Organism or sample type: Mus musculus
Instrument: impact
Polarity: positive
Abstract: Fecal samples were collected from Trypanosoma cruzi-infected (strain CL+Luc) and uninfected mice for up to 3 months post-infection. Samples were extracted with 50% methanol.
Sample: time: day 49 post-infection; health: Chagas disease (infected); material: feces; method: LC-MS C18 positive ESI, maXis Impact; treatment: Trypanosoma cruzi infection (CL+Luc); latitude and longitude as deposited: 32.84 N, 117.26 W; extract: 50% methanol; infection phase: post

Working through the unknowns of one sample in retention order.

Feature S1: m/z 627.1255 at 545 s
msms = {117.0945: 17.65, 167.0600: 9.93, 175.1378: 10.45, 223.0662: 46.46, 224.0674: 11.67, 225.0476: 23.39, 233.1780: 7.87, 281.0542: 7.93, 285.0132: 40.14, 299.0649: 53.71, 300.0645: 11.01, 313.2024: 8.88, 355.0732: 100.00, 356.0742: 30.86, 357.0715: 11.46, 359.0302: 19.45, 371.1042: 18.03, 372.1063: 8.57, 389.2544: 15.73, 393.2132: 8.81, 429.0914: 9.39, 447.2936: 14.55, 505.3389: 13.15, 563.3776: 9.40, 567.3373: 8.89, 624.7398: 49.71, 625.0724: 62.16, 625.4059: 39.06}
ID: Likely siloxane background ion.

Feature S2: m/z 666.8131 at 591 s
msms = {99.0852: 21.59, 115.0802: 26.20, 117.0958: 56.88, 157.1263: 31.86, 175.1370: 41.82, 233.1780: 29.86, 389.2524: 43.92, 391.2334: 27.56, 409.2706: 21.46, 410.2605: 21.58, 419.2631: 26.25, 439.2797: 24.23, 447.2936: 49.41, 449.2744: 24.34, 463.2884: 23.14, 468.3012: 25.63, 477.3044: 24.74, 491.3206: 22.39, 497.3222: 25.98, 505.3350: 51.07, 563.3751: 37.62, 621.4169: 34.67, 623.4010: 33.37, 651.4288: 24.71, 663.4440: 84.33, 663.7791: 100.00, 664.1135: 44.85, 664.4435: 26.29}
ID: Likely inorganic or metal-containing ion. A better scan would help confirm this.

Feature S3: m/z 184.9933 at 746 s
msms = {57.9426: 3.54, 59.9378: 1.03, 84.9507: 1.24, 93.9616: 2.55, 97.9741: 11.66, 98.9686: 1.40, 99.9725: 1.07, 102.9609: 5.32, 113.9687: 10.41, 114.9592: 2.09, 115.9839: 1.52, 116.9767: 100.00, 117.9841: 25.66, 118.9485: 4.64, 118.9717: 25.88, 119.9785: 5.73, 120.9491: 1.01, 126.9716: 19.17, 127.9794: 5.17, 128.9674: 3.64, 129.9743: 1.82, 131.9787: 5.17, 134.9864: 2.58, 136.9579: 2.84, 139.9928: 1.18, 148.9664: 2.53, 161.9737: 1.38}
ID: Likely inorganic or metal-containing ion.
